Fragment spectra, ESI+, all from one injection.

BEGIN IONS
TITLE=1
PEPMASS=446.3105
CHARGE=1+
60.045 8 C2H6NO+
101.060 11 C5H9O2+
142.086 32 C7H12NO2+
160.097 100 C7H14NO3+
260.185 29 C13H26NO4+
446.311 20 precursor
END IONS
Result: Best ion formula, uncertain: C23H44NO7+. tR 239 s.
Possible structures for C23H43NO7 [M+H]+ (probability): CCC1CCC(C)C(OC2C(C)CC(C)C(OC3OCC(C)(O)C(NC)C3O)C2O)O1 (24%); not listed (76%)

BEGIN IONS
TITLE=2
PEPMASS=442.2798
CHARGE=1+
67.054 5 C5H7+
69.070 4 C5H9+
81.070 7 C6H9+
84.044 49 C4H6NO+
84.081 11 C5H10N+
86.096 8 C5H12N+
93.070 7 C7H9+
95.086 5 C7H11+
102.055 8 C4H8NO2+
109.101 5 C8H13+
121.101 5
125.096 5 C8H13O+
130.050 100 C5H8NO3+
130.086 7 C6H12NO2+
148.060 8 C5H10NO4+
277.216 19 C18H29O2+
295.226 10 C18H31O3+
442.280 9 precursor
END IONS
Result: Ion C23H40NO7+, likely [M+H]+ of C23H39NO7; structure open. Class: Carboxylic acids and derivatives. tR 242 s.

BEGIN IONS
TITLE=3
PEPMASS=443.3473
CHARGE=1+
84.045 5 C4H6NO+
84.081 100 C5H10N+
86.096 15 C5H12N+
114.128 6 C7H16N+
128.070 8 C6H10NO2+
129.102 9 C6H13N2O+
130.050 8 C5H8NO3+
130.086 57 C6H12NO2+
132.077 7
147.113 12 C6H15N2O2+
196.206 16 C13H26N+
229.191 57 C12H25N2O2+
240.196 38 C14H26NO2+
243.207 43 C13H27N2O2+
257.222 31 C14H29N2O2+
298.202 6 C16H28NO4+
329.243 41 C17H33N2O4+
443.348 24 precursor
END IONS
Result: Ion C24H47N2O5+, likely [M+H]+ of C24H46N2O5; structure open. tR 243 s.

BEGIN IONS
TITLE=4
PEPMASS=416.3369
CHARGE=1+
55.055 2 C4H7+
58.066 15 C3H8N+
60.081 6 C3H10N+
67.055 2 C5H7+
71.086 5 C5H11+
81.070 2 C6H9+
83.086 2 C6H11+
86.060 21 C4H8NO+
87.044 8 C4H7O2+
95.085 2 C7H11+
97.101 5 C7H13+
99.080 3 C6H11O+
102.091 40 C5H12NO+
104.070 26 C4H10NO2+
104.107 6 C5H14NO+
125.096 3 C8H13O+
277.216 4
416.337 100 precursor
END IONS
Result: Best ion formula, uncertain: C23H46NO5+. This scan alone may not settle the call. tR 244 s.

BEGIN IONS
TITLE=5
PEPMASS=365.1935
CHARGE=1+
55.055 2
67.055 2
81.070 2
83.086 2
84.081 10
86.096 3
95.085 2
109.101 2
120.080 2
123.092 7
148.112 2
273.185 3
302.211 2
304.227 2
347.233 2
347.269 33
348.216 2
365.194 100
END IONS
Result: By mass alone: 123.092 C7H11N2+, 120.080 C8H10N+, 109.101 C8H13+, 95.085 C7H11+, 86.096 C5H12N+, 84.081 C5H10N+, 83.086 C6H11+, 81.070 C6H9+, 67.055 C5H7+, 55.055 C4H7+. tR 244 s.

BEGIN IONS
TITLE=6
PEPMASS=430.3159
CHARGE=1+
55.055 4
56.050 11 C3H6N+
100.076 77 C5H10NO+
101.060 35 C5H9O2+
118.086 100 C5H12NO2+
277.216 14
394.295 6 C23H40NO4+ (loss of 2 H2O)
412.305 8 C23H42NO5+ (loss of H2O)
END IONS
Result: Best ion formula, uncertain: C23H44NO6+. This scan alone may not settle the call. tR 247 s.

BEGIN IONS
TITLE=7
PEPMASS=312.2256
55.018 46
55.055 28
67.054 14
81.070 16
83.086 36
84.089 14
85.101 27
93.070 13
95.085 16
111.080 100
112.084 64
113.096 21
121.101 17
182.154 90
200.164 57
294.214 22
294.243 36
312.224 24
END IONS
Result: Best ion formula, uncertain: C18H31O4+. What was isolated is the M+1 isotope of that ion. tR 250 s.

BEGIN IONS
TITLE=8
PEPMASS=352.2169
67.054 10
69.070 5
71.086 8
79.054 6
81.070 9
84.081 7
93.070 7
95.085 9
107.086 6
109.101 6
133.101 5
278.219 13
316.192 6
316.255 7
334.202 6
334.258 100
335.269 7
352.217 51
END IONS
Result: By mass alone: 109.101 C8H13+, 107.086 C8H11+, 95.085 C7H11+, 93.070 C7H9+, 84.081 C5H10N+, 81.070 C6H9+, 79.054 C6H7+, 71.086 C5H11+, 69.070 C5H9+, 67.054 C5H7+. tR 252 s.

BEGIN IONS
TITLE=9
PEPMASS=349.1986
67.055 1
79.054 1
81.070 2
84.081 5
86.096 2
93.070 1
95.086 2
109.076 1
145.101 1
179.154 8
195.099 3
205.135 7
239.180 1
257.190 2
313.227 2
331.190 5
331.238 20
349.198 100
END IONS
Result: By mass alone: 145.101 C11H13+, 109.076 C6H9N2+, 95.086 C7H11+, 93.070 C7H9+, 86.096 C5H12N+, 84.081 C5H10N+, 81.070 C6H9+, 79.054 C6H7+, 67.055 C5H7+. tR 254 s.

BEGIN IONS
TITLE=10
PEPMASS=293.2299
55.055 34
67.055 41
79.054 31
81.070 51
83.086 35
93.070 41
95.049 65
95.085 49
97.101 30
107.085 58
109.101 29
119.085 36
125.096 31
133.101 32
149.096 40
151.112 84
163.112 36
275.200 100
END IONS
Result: By mass alone: 119.085 C9H11+, 109.101 C8H13+, 107.085 C8H11+, 97.101 C7H13+, 95.085 C7H11+, 93.070 C7H9+, 83.086 C6H11+, 81.070 C6H9+, 79.054 C6H7+, 67.055 C5H7+, 55.055 C4H7+. tR 254 s.

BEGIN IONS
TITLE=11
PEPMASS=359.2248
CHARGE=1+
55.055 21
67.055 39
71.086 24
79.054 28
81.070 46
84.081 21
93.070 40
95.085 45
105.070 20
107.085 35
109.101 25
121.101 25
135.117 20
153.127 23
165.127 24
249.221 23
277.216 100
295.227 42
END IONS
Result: By mass alone: 165.127 C11H17O+, 153.127 C10H17O+, 135.117 C10H15+, 109.101 C8H13+, 107.085 C8H11+, 105.070 C8H9+, 95.085 C7H11+, 93.070 C7H9+, 84.081 C5H10N+, 81.070 C6H9+, 79.054 C6H7+, 71.086 C5H11+, 67.055 C5H7+, 55.055 C4H7+. tR 255 s.

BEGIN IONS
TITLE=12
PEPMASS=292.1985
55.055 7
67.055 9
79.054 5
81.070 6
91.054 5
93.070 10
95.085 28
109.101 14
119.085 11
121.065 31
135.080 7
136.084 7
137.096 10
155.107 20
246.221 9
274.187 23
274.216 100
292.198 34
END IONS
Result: Best ion formula, uncertain: C18H27O3+. What was isolated is the M+1 isotope of that ion. tR 255 s.

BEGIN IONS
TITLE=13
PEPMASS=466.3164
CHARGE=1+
121.065 100 C8H9O+
139.050 7
170.092 5
180.102 63 C10H14NO2+
280.191 44 C16H26NO3+
466.321 31 precursor
END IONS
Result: Best ion formula, uncertain: C26H44NO6+. tR 256 s.

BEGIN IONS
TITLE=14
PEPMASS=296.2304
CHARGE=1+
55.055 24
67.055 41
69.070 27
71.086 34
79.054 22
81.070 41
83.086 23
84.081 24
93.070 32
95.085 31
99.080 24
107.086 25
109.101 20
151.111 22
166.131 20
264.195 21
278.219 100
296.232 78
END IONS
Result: Mass differences fit H2O to 278.219. By mass alone: 99.080 C6H11O+, 95.085 C7H11+, 93.070 C7H9+, 84.081 C5H10N+, 83.086 C6H11+, 81.070 C6H9+, 79.054 C6H7+, 71.086 C5H11+, 69.070 C5H9+, 67.055 C5H7+, 55.055 C4H7+. tR 257 s.

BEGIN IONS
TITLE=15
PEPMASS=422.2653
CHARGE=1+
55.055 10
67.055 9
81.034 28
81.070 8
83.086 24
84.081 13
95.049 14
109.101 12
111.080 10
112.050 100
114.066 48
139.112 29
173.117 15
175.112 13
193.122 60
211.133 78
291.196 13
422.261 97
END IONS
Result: By mass alone: 173.117 C9H17O3+, 139.112 C9H15O+, 114.066 C4H8N3O+, 112.050 C4H6N3O+, 111.080 C7H11O+, 109.101 C8H13+, 95.049 C6H7O+, 84.081 C5H10N+, 83.086 C6H11+, 81.070 C6H9+, 81.034 C5H5O+, 67.055 C5H7+. Formula candidates: C22H36N3O5+ 0.30. tR 258 s.

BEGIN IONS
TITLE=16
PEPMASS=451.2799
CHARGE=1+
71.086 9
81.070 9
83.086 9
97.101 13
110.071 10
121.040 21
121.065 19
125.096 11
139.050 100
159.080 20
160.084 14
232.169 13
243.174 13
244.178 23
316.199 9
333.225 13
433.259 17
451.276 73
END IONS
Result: By mass alone: 139.050 C6H7N2O2+, 125.096 C8H13O+, 121.065 C8H9O+, 110.071 C5H8N3+, 97.101 C7H13+, 83.086 C6H11+, 81.070 C6H9+, 71.086 C5H11+. Formula candidates: C24H39N2O6+ 0.46. tR 258 s.

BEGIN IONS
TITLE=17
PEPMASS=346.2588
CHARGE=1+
60.045 8 C2H6NO+
71.086 9 C5H11+
74.060 10 C3H8NO+
84.081 7 C5H10N+
88.039 14 C3H6NO2+
95.086 6 C7H11+
99.080 10 C6H11O+
112.088 11
114.128 12 C7H16N+
128.107 12 C7H14NO+
129.115 22
139.111 6 C9H15O+
146.117 100 C7H16NO2+
160.133 11 C8H18NO2+
210.148 15
228.159 9 C12H22NO3+
258.170 13 C13H24NO4+ (loss of C5H12O)
346.263 26 precursor
END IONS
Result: Best ion formula, uncertain: C18H36NO5+. This scan alone may not settle the call. tR 258 s.
Possible structures (probability): CCCCCC1CCCCCC(O)CC(O)C(O)C=CC(=O)O1 as [M+NH4]+ (13%); CC1(CO)CN(C(O)CCCCCCCCC(=O)O)CC1(C)CO as [M+H]+ (3%); not listed (84%)

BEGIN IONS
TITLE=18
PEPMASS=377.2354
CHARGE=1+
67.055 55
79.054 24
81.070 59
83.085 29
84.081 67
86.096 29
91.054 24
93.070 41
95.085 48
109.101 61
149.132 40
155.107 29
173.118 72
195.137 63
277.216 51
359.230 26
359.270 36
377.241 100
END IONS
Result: By mass alone: 173.118 C9H17O3+, 155.107 C9H15O2+, 149.132 C11H17+, 109.101 C8H13+, 95.085 C7H11+, 93.070 C7H9+, 91.054 C7H7+, 86.096 C5H12N+, 84.081 C5H10N+, 83.085 C6H11+, 81.070 C6H9+, 79.054 C6H7+, 67.055 C5H7+. tR 259 s.

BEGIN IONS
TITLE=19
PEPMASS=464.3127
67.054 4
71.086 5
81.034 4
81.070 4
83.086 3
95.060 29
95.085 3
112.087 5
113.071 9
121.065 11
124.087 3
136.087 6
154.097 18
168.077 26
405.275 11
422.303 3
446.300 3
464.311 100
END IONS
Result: Best ion formula, uncertain: C28H43NNaO3+. This ion alone may not settle the call. tR 259 s.

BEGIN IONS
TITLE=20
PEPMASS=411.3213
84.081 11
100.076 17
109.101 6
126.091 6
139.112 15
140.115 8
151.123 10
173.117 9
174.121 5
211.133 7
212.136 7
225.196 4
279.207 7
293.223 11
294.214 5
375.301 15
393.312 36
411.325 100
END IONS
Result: By mass alone: 173.117 C9H17O3+, 151.123 C9H15N2+, 139.112 C9H15O+, 126.091 C7H12NO+, 109.101 C8H13+, 100.076 C5H10NO+, 84.081 C5H10N+. tR 261 s.

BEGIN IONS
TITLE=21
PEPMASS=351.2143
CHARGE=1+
81.070 2 C6H9+
91.054 1 C7H7+
93.070 2 C7H9+
95.085 2 C7H11+
107.086 1 C8H11+
109.076 2
119.086 2 C9H11+
121.101 1
133.101 2
147.117 2 C11H15+
223.130 1 C11H20NaO3+
225.110 3 C10H18NaO4+
241.195 2
259.205 4 C18H27O+ (loss of H5NaO4)
315.244 2
333.204 2 C18H30NaO4+ (loss of H2O)
333.253 13
351.214 100 precursor
END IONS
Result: Best ion formula, uncertain: C18H32NaO5+. The call may need more than this one scan. tR 261 s.

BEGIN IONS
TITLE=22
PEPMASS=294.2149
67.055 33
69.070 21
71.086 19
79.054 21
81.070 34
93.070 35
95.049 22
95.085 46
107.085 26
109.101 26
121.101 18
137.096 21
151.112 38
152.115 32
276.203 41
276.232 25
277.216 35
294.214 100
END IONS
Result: Ion formula C18H29O3+; adduct and structure open. What was isolated is the M+1 isotope of that ion. tR 268 s.

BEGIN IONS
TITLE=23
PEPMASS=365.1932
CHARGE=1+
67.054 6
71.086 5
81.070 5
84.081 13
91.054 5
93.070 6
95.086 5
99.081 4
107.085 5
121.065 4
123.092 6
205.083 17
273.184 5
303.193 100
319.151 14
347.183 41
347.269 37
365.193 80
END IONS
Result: Mass differences fit H2O to 347.183, C2H6O to 319.151. By mass alone: 123.092 C7H11N2+, 93.070 C7H9+, 84.081 C5H10N+, 81.070 C6H9+, 71.086 C5H11+, 67.054 C5H7+. tR 269 s.

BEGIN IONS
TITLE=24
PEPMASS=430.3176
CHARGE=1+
55.055 7 C4H7+
72.081 100 C4H10N+
84.081 6 C5H10N+
98.096 12 C6H12N+
100.076 6 C5H10NO+
101.060 6 C5H9O2+
112.076 5 C6H10NO+
116.071 5 C5H10NO2+
118.086 41 C5H12NO2+
121.065 9 C8H9O+
140.070 5 C7H10NO2+
144.102 36 C7H14NO2+
240.196 7 C14H26NO2+
244.191 9 C13H26NO3+
277.216 6
295.226 5 C18H31O3+
302.196 13 C15H28NO5+
310.237 5 C18H32NO3+
END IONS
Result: Best ion formula, uncertain: C23H44NO6+. This scan alone may not settle the call. tR 270 s.

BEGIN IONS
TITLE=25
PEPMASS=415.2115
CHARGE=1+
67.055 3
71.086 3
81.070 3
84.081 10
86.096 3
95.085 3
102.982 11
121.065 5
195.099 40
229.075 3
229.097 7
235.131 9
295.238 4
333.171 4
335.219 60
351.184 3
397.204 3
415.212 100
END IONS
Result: By mass alone: 121.065 C8H9O+, 84.081 C5H10N+, 81.070 C6H9+, 71.086 C5H11+, 67.055 C5H7+. tR 271 s.

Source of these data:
Source given for the study: environmental samples
Instrument: Q Exactive
Preparation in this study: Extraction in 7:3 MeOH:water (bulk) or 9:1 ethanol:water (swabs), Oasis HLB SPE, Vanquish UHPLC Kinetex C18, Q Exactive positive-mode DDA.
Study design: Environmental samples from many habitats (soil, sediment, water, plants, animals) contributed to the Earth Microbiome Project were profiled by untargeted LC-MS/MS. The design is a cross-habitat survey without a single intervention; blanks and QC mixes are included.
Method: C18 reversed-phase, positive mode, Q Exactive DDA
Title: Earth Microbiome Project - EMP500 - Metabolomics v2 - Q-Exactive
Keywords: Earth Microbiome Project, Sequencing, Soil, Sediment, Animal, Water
